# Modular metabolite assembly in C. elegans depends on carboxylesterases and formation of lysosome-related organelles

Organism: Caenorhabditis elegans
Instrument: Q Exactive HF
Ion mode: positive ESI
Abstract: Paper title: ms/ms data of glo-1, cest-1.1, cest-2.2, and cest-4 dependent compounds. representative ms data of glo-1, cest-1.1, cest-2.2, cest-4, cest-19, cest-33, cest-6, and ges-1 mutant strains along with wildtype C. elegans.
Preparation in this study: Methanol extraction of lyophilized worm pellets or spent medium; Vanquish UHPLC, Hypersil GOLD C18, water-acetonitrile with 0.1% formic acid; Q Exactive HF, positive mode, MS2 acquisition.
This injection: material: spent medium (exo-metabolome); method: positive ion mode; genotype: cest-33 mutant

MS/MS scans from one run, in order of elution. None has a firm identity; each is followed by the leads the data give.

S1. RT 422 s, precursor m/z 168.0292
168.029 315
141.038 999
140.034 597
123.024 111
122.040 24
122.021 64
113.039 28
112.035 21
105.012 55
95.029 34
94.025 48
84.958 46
C7H6NO4+; most likely C7H5NO4 as [M+H]+. No structure assigned.

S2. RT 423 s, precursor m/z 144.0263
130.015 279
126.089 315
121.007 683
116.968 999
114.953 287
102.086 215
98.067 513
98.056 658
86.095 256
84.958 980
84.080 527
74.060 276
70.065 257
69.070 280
Unassigned.

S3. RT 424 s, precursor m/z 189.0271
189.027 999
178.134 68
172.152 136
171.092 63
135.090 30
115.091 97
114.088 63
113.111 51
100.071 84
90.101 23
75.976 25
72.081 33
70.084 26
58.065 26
The ion is C7H6N2NaO3+. This ion alone may not settle the call.

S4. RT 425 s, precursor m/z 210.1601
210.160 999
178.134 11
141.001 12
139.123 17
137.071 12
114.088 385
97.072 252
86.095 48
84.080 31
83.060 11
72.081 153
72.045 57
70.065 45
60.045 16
The ion is C11H20N3O+.

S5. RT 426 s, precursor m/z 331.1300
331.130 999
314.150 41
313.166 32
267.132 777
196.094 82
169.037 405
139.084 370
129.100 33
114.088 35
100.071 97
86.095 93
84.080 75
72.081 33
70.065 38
C12H24N2NaO5S+; most likely C12H24N2O5S as [M+Na]+. No structure assigned. (p = 0.79).
Structure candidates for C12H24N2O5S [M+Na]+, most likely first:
  14% C[S+]([O-])CCNC(=O)CCNC(=O)C(O)C(C)(C)CO (in silico)
  86% other
Assigned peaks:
  70.065: C4H8N+
  72.081: C4H10N+
  84.080: C5H10N+
  86.095: C5H12N+
  139.084: C5H12N2NaO+
  196.094: C8H15NNaO3+
  331.130: precursor

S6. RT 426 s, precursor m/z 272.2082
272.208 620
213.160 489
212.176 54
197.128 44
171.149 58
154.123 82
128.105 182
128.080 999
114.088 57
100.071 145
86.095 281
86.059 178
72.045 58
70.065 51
C12H26N5O2+; most likely C12H25N5O2 as [M+H]+. No structure assigned.

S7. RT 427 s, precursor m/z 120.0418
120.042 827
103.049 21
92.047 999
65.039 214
Best ion formula, uncertain: C5H7NNaO+. (p = 0.55).
Assigned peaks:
  65.039: C5H5+ loss of H2NNaO
  92.047: C4H7NNa+ loss of CO
  120.042: precursor

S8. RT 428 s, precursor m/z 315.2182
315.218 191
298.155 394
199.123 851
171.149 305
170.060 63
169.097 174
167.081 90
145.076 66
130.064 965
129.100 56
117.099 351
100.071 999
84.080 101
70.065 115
Low-mass fragments fit 130.064 C9H8N+, 70.065 C4H8N+. Often a marker: 130.064 (indole methylene); isomers are possible.

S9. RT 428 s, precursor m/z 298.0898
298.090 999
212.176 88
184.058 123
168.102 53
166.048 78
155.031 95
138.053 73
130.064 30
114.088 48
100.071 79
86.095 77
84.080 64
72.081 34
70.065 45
Best ion formula, uncertain: C11H17NNaO7+. (p = 0.59).
Assigned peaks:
  70.065: C4H8N+
  72.081: C4H10N+
  84.080: C5H10N+
  86.095: C5H12N+
  130.064: C9H8N+
  138.053: C5H9NNaO2+
  155.031: C5H8NaO4+
  166.048: C6H9NNaO3+
  168.102: C9H14NO2+
  184.058: C6H11NNaO4+
  298.090: precursor

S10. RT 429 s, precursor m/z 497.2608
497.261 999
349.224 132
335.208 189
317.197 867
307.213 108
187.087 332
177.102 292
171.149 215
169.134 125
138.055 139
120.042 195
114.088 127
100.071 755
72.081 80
Best ion formula, uncertain: C23H37N4O8+. (p = 0.51).
Assigned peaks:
  72.081: C4H10N+
  138.055: C7H8NO2+
  169.134: C9H17N2O+
  171.149: C9H19N2O+
  177.102: C10H13N2O+
  187.087: C11H11N2O+
  307.213: C18H29NO3+•
  317.197: C19H27NO3+•
  335.208: C19H29NO4+•
  349.224: C20H31NO4+•
  497.261: precursor

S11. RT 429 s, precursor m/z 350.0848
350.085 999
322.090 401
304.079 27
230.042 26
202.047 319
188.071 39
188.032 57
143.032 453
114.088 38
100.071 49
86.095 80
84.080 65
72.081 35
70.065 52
Best ion formula, uncertain: C14H17NNaO8+. (p = 0.51).
Assigned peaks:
  70.065: C4H8N+
  72.081: C4H10N+
  84.080: C5H10N+
  86.095: C5H12N+
  143.032: C4H8NaO4+
  188.032: C8H7NNaO3+
  188.071: C11H10NO2+
  202.047: C9H9NNaO3+
  230.042: C10H9NNaO4+
  350.085: precursor

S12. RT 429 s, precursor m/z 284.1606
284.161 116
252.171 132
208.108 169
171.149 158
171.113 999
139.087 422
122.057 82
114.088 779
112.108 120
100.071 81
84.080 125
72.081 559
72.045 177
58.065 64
Best ion formula, uncertain: C13H22N3O4+. This ion alone may not settle the call. (p = 0.89).
Assigned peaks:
  58.065: C3H8N+
  72.045: C3H6NO+
  72.081: C4H10N+
  84.080: C5H10N+
  139.087: C7H11N2O+
  171.113: C8H15N2O2+
  171.149: C9H19N2O+
  208.108: C10H14N3O2+ loss of C3H8O2
  284.161: precursor

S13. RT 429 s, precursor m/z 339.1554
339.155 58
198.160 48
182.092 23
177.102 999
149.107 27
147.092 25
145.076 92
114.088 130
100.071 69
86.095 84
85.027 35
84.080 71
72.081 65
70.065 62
Losses from the precursor: C6H10O5 to 177.102. Low-mass fragments fit 72.081 C4H10N+, 70.065 C4H8N+.

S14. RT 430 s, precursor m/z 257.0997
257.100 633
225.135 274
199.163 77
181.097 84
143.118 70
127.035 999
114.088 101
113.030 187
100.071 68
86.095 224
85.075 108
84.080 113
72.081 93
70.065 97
Low-mass fragments fit 72.081 C4H10N+, 70.065 C4H8N+.

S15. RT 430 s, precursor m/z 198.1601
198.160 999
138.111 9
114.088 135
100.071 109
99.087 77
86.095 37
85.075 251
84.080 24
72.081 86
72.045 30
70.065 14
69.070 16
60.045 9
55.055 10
Best ion formula, uncertain: C10H20N3O+. (p = 0.51).
Assigned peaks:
  69.070: C5H9+
  70.065: C4H8N+
  72.045: C3H6NO+
  72.081: C4H10N+
  84.080: C5H10N+
  85.075: C4H9N2+
  86.095: C5H12N+
  198.160: precursor
